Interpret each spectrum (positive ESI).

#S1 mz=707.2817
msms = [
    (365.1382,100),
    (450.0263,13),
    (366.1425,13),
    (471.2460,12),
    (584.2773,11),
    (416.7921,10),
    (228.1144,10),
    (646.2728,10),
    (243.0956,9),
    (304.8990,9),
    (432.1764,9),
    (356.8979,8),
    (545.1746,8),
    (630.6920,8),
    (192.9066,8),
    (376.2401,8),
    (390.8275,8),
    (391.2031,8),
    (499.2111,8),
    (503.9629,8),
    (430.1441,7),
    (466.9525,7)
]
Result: Best ion formula, uncertain: C40H44NaO10+. RT = 398 s.
Peak formulas, by exact mass: 228.1144 = C15H16O2+• | 365.1382 = C22H21O5+ | 391.2031 = C27H28NaO+ | 584.2773 = C36H40O7+•

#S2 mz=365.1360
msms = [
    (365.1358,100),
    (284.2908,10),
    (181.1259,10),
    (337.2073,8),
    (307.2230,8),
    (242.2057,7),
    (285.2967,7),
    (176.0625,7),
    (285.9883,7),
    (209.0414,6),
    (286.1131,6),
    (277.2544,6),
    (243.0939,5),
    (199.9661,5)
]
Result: Best ion formula, uncertain: C20H22NaO5+. This spectrum alone may not be enough to confirm it. RT = 406 s

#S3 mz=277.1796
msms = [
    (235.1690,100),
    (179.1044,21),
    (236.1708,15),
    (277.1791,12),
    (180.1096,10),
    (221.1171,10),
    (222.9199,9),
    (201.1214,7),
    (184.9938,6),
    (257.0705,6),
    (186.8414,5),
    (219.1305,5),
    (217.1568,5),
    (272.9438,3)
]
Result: Likely formula C17H24O3 ([M+H]+, ion C17H25O3+). This scan alone may not settle the call. RT = 407 s.
Peak formulas, by exact mass: 221.1171 = C13H17O3+ (C4H8 lost) | 235.1690 = C15H23O2+ (C2H2O lost) | 277.1791 = C17H25O3+ (precursor)
Ranked candidates for C17H24O3 [M+H]+: (2,6-ditert-butyl-4-formylphenyl) acetate, CC(=O)Oc1c(C(C)(C)C)cc(C=O)cc1C(C)(C)C, p=10% | something else, p=90%

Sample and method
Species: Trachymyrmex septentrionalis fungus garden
Mass spectrometer: maXis
Study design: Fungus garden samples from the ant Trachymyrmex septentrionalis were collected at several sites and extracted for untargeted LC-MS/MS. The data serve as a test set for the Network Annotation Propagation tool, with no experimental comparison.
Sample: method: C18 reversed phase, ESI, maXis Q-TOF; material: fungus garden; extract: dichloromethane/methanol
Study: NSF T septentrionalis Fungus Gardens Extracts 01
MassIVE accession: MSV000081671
